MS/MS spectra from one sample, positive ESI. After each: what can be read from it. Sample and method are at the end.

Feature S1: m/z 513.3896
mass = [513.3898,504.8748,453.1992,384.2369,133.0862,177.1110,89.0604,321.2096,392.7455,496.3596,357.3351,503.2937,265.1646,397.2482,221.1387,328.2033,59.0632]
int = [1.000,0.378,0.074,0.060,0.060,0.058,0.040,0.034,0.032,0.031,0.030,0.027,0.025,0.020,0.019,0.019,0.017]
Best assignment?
Fragments with one fitting formula: 133.0862 C6H13O3+, 89.0604 C4H9O2+. Possible markers: 133.0862 (polyethylene glycol unit). Retention 2.8 min.

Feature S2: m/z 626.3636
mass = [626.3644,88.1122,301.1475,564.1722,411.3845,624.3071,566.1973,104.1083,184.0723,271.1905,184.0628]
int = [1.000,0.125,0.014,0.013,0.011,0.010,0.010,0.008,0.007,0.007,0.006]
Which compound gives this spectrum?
Fragments with one fitting formula: 88.1122 C5H14N+. Candidate ion formulas, none certain: C27H58NNaO11P+ (score 0.12, explains 67%). Retention 3.0 min.

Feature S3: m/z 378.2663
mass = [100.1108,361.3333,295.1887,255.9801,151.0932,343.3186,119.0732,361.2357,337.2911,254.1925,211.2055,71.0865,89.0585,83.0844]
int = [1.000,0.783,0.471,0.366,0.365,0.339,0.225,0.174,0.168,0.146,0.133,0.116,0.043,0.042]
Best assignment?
Ion formula probably C22H36NO4+. This scan alone may not settle the call. Retention 3.1 min.

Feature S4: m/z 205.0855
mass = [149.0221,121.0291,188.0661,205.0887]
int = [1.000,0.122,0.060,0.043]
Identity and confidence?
Ion formula C12H13O3+; adduct and structure open. This scan alone may not settle the call. Retention 3.2 min.

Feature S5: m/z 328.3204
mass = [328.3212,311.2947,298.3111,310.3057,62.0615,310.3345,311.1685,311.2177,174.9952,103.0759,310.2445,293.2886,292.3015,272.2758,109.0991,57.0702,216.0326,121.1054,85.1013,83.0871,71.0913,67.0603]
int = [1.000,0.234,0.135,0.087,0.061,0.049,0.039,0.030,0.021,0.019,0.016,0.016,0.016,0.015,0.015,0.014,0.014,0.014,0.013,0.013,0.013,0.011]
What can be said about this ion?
[M+H]+ of C20H41NO2; a weak lead is NAE 18:0, CCCCCCCCCCCCCCCCCC(=O)NCCO or something close to it. Estimated probability 0.56. Retention 3.2 min.
Assigned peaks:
57.0702 C4H9+
85.1013 C6H13+
103.0759 C5H11O2+
298.3111 C19H40NO+ (CH2O lost)
311.2947 C20H39O2+ (NH3 lost)
328.3212 C20H42NO2+ (precursor)
Candidates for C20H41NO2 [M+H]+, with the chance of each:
56% NAE 18:0, CCCCCCCCCCCCCCCCCC(=O)NCCO
44% not listed

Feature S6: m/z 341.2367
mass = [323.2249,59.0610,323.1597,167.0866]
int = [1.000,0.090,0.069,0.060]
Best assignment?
Reads as calcium adduct ion (CaC18H37O3+). Estimated probability 0.53. Retention 3.3 min.

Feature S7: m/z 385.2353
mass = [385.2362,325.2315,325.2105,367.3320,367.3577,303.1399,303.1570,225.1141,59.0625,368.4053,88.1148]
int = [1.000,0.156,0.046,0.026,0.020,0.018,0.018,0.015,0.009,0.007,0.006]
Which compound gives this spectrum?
Ion formula probably C22H34NaO4+. Another ion of the same compound would help confirm this. Retention 3.3 min.

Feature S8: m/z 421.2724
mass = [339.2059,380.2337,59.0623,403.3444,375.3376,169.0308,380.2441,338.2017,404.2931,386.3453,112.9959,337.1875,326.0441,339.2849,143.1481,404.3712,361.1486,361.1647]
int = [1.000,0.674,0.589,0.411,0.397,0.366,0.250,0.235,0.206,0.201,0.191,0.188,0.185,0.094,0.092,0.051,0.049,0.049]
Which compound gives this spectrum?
Ion formula C23H42KO4+; adduct and structure open. Another ion of the same compound would help confirm this. Retention 3.3 min.

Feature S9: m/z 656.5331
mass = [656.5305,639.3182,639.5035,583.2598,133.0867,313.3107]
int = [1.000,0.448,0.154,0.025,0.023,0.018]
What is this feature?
Precursor loses NH3 to 639.5035. Fragments with one fitting formula: 133.0867 C6H13O3+. Retention 3.3 min.

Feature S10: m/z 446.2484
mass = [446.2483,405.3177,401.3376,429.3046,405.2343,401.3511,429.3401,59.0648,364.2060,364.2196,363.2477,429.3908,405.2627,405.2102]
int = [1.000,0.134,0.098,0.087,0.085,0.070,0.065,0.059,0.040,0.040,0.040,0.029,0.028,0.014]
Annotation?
Ion formula probably C24H41KNO2S+. Another ion of the same compound would help confirm this. Retention 3.4 min.

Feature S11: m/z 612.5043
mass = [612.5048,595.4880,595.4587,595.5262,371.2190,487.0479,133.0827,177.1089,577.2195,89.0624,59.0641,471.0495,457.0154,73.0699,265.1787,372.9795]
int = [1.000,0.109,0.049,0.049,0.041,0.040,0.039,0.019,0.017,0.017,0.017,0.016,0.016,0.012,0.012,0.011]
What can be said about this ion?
Ion formula probably C32H70NO9+. The call may need more than this one scan. Retention 3.4 min.

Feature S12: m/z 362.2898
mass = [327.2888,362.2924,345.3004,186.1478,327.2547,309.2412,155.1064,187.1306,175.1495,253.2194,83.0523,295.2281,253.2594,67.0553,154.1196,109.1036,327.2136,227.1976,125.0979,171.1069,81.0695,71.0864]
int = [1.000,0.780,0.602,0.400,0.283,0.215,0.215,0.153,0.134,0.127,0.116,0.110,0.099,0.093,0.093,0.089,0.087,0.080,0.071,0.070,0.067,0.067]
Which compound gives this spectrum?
Fragments with one fitting formula: 81.0695 C6H9+, 71.0864 C5H11+. Retention 3.4 min.

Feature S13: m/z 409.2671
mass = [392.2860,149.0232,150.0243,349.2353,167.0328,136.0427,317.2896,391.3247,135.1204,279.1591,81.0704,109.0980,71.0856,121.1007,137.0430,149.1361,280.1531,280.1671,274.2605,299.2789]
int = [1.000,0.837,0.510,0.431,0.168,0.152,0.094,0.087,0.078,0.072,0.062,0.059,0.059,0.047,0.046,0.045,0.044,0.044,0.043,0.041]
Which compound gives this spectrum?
Fragments with one fitting formula: 81.0704 C6H9+, 71.0856 C5H11+. Retention 3.4 min.

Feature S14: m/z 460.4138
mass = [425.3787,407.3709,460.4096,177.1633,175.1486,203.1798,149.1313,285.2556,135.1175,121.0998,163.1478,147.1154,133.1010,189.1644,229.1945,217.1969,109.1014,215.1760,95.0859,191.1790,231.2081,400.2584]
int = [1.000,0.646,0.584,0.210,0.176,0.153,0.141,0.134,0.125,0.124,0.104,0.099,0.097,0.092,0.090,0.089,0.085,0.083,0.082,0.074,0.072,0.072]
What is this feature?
Fragments with one fitting formula: 163.1478 C12H19+, 135.1175 C10H15+, 133.1010 C10H13+, 109.1014 C8H13+, 95.0859 C7H11+. Retention 3.6 min.

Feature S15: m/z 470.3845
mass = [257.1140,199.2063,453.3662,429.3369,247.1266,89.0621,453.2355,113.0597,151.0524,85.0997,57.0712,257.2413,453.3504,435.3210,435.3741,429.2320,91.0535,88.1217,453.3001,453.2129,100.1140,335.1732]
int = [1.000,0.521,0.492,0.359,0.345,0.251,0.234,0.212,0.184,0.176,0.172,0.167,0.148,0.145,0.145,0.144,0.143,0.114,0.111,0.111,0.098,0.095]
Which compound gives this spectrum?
Fragments with one fitting formula: 113.0597 C6H9O2+, 91.0535 C7H7+. Retention 3.6 min.

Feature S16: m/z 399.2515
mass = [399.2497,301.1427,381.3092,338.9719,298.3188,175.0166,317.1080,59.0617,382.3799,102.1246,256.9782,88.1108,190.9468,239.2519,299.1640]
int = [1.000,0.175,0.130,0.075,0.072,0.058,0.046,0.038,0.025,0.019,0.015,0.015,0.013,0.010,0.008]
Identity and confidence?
Ion formula C23H36NaO4+; adduct and structure open. Another ion of the same compound would help confirm this. Retention 3.6 min.

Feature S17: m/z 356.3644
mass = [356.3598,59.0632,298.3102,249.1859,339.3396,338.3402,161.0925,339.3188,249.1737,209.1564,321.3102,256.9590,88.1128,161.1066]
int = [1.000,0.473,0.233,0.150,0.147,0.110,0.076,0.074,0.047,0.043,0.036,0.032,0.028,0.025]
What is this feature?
Fragments with one fitting formula: 88.1128 C5H14N+. Retention 3.7 min.

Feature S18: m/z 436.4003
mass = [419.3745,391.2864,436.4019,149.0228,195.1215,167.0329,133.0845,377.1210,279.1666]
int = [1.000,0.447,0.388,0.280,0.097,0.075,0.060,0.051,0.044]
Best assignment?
Ion C24H54NO5+, likely [M+NH4]+ of C24H50O5; structure open. Estimated probability 0.74. Retention 3.7 min.
Assigned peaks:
195.1215 C8H19O5+
419.3745 C24H51O5+ (NH3 lost)
436.4019 C24H54NO5+ (precursor)
Candidates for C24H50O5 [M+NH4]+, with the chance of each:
38% 2-[2-[2-(2-hexadecoxyethoxy)ethoxy]ethoxy]ethanol, CCCCCCCCCCCCCCCCOCCOCCOCCOCCO
62% not listed

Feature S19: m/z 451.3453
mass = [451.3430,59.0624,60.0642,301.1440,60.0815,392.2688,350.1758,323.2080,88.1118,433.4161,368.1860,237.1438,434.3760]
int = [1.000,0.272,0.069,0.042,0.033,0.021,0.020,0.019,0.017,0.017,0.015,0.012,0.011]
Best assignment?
Fragments with one fitting formula: 88.1118 C5H14N+, 60.0815 C3H10N+. Retention 3.7 min.

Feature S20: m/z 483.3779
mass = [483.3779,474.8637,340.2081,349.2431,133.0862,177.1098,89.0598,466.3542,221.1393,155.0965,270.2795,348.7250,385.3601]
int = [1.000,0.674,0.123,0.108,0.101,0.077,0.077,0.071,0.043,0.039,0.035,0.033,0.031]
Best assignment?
Fragments with one fitting formula: 133.0862 C6H13O3+, 89.0598 C4H9O2+. Retention 3.8 min.

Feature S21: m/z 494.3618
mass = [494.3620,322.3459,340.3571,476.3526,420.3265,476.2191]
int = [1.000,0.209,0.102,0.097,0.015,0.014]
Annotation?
Ion formula probably C25H53NO6P+. Another ion of the same compound would help confirm this. Estimated probability 0.52. Retention 3.8 min.
Assigned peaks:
322.3459 C22H44N+ (C3H9O6P lost)
340.3571 C22H46NO+ (C3H7O5P lost)
494.3620 C25H53NO6P+ (precursor)

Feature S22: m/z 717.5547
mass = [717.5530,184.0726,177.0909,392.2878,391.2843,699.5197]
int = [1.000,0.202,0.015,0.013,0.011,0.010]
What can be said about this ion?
Tentatively the lipid SM 34:2;O3 (C39H77N2O7P, [M+H]+). Estimated probability 0.64. Retention 4.0 min.
Assigned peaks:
177.0909 C11H13O2+
184.0726 C5H15NO4P+
391.2843 C24H39O4+
717.5530 C39H78N2O7P+ (precursor)

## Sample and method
Species: Homo sapiens
Study design: Huh-7 (HuH-7 Lok) hepatoma cells with stable overexpression or shRNA knockdown of NAFLD-associated genes (GCKR, PPP1R3B, TM6SF2) were lipid-starved and loaded with oleic acid. Untargeted lipidomics compares each modified line with its vector or non-targeting control.
Strain: HuH-7 Lok
Medium: delipidated serum DMEM
Treatment: oleic acid 200 uM
Genotype: GCKR wild-type overexpression
Method: positive mode QTOF lipidomics
Time: 24 h
Material: cultured hepatoma cells
Title: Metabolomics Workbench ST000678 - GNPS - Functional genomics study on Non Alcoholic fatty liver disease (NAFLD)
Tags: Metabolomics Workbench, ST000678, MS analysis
